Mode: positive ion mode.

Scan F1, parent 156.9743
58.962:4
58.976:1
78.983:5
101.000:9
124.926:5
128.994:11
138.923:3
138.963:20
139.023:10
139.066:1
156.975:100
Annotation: Reads as inorganic or metal-containing ion. This scan alone may not settle the call. RT = 1427 s

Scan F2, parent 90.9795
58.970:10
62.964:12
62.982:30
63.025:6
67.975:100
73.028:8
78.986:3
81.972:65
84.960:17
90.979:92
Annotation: Reads as inorganic or metal-containing ion. RT = 1455 s

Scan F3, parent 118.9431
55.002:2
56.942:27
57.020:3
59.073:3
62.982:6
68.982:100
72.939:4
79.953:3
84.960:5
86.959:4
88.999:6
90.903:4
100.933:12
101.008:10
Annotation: Reads as inorganic or metal-containing ion. RT = 1498 s

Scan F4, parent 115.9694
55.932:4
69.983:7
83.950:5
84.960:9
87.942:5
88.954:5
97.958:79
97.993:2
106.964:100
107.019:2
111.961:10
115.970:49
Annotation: Reads as inorganic or metal-containing ion. RT = 1441 s

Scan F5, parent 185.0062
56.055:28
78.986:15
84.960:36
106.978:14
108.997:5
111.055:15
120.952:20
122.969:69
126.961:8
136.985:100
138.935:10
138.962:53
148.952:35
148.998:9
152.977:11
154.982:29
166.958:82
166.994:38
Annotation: Reads as inorganic or metal-containing ion. RT = 1467 s

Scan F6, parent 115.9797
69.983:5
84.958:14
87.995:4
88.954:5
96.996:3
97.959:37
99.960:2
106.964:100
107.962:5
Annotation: Reads as inorganic or metal-containing ion. RT = 1412 s

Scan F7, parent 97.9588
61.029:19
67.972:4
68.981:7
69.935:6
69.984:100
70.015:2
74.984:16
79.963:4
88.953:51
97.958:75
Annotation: Reads as inorganic or metal-containing ion. RT = 1398 s

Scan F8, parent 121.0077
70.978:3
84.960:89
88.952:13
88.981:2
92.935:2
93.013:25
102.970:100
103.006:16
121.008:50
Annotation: Reads as inorganic or metal-containing ion. RT = 1465 s

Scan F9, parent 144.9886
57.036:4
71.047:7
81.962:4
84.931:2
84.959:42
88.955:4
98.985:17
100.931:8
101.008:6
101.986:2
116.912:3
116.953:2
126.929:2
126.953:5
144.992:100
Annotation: Reads as inorganic or metal-containing ion. RT = 1427 s

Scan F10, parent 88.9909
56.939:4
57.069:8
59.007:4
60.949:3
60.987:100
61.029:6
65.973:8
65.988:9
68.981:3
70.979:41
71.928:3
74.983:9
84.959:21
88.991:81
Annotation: Reads as inorganic or metal-containing ion. RT = 1422 s

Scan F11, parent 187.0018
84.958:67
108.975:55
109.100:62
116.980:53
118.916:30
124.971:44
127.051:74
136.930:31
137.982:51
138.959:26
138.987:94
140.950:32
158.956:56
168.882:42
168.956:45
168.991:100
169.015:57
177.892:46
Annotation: Reads as inorganic or metal-containing ion. This scan alone may not settle the call. RT = 1397 s

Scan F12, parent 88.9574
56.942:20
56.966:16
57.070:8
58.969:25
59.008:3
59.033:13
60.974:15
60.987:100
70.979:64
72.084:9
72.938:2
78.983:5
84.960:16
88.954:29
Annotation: Reads as inorganic or metal-containing ion. RT = 1493 s

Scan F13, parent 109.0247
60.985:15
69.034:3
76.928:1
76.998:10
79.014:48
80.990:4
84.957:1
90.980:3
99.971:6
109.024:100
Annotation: Precursor loses CH2O to 79.014, CH4O to 76.998. RT = 1494 s

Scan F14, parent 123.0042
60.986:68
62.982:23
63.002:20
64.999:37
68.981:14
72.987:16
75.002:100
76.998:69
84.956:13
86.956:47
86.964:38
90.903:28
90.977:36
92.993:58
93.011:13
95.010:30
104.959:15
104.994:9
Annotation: Precursor loses CH2O to 92.993, CH4O to 90.977, CH2O2 to 76.998, CH4S to 75.002. RT = 1499 s

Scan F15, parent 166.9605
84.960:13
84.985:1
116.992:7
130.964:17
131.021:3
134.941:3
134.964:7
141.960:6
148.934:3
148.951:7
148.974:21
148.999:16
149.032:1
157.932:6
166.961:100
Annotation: Reads as inorganic or metal-containing ion. This scan alone may not settle the call. RT = 1372 s

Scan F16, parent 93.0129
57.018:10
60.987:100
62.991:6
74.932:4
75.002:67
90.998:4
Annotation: CH5N2OS+; most likely CH4N2OS as [M+H]+. No structure assigned. RT = 1373 s.
Ranked candidates for CH4N2OS [M+H]+: hydroxythiourea, NC(=S)NO: 0.11 | diazenyl-methyl-oxidosulfanium, C[S+]([O-])N=N: 0.07 | hydroxy (1E)-N-aminomethanimidothioate, NN=CSO: 0.04 | hydroxy carbamimidothioate, N=C(N)SO: 0.03 | methoxysulfanyldiazene, COSN=N: 0.03 | other: 0.72

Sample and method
Species: Mus musculus
Mass spectrometer: 6545 Q-TOF LC/MS
Study design: Bronchoalveolar lavage fluid from mice with or without induced acute respiratory distress syndrome was analysed by untargeted metabolomics. ARDS mice were treated with engineered extracellular vesicles carrying IL-10 or IL-4, and compared with sham-treated and LPS-only mice and with healthy controls.
Preparation in this study: BALF extracted with chloroform-methanol-water (1:3:1); LC-MS/MS on Agilent 6545 Q-TOF, Poroshell 120 SB-C18 column (2.1 x 100 mm, 2.7 um), positive electrospray.
This injection: treatment: LPS, no vesicle treatment; extract: chloroform-methanol-water (1:3:1); material: bronchoalveolar lavage fluid; latitude and longitude as deposited: 40.00 N, 83.02 W; health: ARDS (acute respiratory distress syndrome)
Title: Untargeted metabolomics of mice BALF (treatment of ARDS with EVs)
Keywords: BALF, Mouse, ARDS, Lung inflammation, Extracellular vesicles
